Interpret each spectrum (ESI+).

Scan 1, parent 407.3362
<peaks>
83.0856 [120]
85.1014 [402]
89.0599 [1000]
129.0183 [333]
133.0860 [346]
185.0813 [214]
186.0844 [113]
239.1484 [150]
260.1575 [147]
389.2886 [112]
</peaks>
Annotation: Tentatively Laureth-5, CCCCCCCCCCCCOCCOCCOCCOCCOCCO or a related isomer (C22H46O6, [M+H]+). Likely class: Organooxygen compounds. Confidence 0.70. tR 654 s.
Assigned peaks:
  m/z 239.1484 C10H23O6+
  m/z 85.1014 C6H13+
  m/z 83.0856 C6H11+

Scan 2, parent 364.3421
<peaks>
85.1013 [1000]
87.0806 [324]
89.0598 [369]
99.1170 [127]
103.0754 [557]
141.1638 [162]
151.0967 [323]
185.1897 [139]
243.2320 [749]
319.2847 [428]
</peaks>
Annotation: Best ion formula, uncertain: C20H46NO4+. Confidence 0.82. tR 656 s.
Assigned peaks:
  m/z 319.2847 C18H39O4+ (loss of C2H7N)
  m/z 185.1897 C12H25O+
  m/z 151.0967 C6H15O4+
  m/z 141.1638 C10H21+
  m/z 103.0754 C5H11O2+
  m/z 99.1170 C7H15+
  m/z 87.0806 C5H11O+
  m/z 85.1013 C6H13+

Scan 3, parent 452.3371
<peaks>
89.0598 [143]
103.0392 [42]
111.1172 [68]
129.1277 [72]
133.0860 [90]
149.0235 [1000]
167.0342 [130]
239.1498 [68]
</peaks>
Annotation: Best ion formula, uncertain: C26H46NO5+. Confidence 0.68. tR 661 s.
Assigned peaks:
  m/z 167.0342 C8H7O4+
  m/z 149.0235 C8H5O3+
  m/z 129.1277 C8H17O+
  m/z 111.1172 C8H15+
  m/z 103.0392 C4H7O3+

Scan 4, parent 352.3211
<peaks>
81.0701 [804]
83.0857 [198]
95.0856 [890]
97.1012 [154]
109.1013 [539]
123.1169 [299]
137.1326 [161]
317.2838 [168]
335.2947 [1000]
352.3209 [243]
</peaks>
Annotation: A weak lead: FA 22:3, C22H38O2, [M+NH4]+. Confidence 0.55. tR 662 s.
Assigned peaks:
  m/z 352.3209 precursor
  m/z 335.2947 C22H39O2+ (loss of NH3)
  m/z 317.2838 C22H37O+ (loss of H2O + NH3)
  m/z 137.1326 C10H17+
  m/z 123.1169 C9H15+
  m/z 109.1013 C8H13+
  m/z 97.1012 C7H13+
  m/z 95.0856 C7H11+
  m/z 83.0857 C6H11+
  m/z 81.0701 C6H9+

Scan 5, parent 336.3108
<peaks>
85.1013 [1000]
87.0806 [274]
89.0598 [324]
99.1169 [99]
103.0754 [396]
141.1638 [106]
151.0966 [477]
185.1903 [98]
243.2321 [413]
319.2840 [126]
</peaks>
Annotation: Tentatively Triethylene Glycol Monododecyl Ether, CCCCCCCCCCCCOCCOCCOCCO or a related isomer (C18H38O4, [M+NH4]+). Likely class: Organooxygen compounds. Confidence 0.60. tR 656 s.
Assigned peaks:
  m/z 319.2840 C18H39O4+ (loss of NH3)
  m/z 243.2321 C15H31O2+ (loss of C3H11NO2)
  m/z 151.0966 C6H15O4+
  m/z 141.1638 C10H21+
  m/z 103.0754 C5H11O2+
  m/z 99.1169 C7H15+
  m/z 87.0806 C5H11O+
  m/z 85.1013 C6H13+

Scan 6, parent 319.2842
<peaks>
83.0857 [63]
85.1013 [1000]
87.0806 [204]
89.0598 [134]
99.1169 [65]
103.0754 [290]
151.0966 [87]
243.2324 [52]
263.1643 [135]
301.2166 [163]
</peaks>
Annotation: Tentatively Triethylene Glycol Monododecyl Ether, CCCCCCCCCCCCOCCOCCOCCO or a related isomer (C18H38O4, [M+H]+). Likely class: Organooxygen compounds. Confidence 0.56. tR 656 s.
Assigned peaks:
  m/z 243.2324 C15H31O2+ (loss of C3H8O2)
  m/z 151.0966 C6H15O4+
  m/z 103.0754 C5H11O2+
  m/z 99.1169 C7H15+
  m/z 87.0806 C5H11O+
  m/z 85.1013 C6H13+
  m/z 83.0857 C6H11+

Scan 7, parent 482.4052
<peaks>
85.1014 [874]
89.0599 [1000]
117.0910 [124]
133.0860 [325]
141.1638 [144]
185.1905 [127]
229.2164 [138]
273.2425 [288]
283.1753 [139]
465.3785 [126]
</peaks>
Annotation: Tentatively CCCCCCCCCCCCCOCCOCCOCCOCCOCCOCCO or a related isomer (C25H52O7, [M+NH4]+). Likely class: Organooxygen compounds. Confidence 0.51. tR 661 s.
Assigned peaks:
  m/z 465.3785 C25H53O7+ (loss of NH3)
  m/z 283.1753 C12H27O7+
  m/z 229.2164 C14H29O2+
  m/z 185.1905 C12H25O+
  m/z 141.1638 C10H21+
  m/z 117.0910 C6H13O2+
  m/z 85.1014 C6H13+

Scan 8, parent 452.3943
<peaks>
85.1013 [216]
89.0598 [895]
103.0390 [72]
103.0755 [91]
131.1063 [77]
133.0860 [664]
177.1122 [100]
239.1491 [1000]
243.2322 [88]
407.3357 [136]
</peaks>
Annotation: [M+NH4]+ of C24H50O6; probably CCCCCCCCCCCCCCOCCOCCOCCOCCOCCO or a near isomer. Likely class: Organooxygen compounds. Confidence 0.72. tR 654 s.
Ranked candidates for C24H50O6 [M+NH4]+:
  CCCCCCCCCCCCCCOCCOCCOCCOCCOCCO: 72%
  none of these: 28%
Assigned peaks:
  m/z 407.3357 C22H47O6+ (loss of C2H7N)
  m/z 243.2322 C15H31O2+
  m/z 239.1491 C10H23O6+
  m/z 131.1063 C7H15O2+
  m/z 103.0755 C5H11O2+
  m/z 103.0390 C4H7O3+
  m/z 85.1013 C6H13+

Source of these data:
Source given for the study: environmental samples
Instrument: Q Exactive
Study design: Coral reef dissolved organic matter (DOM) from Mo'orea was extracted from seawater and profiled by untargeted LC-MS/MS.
Material: seawater DOM (PPL extract)
Setting: coral reef, Mo'orea
Method: Q Exactive LC-MS/MS, PPL extract
Project: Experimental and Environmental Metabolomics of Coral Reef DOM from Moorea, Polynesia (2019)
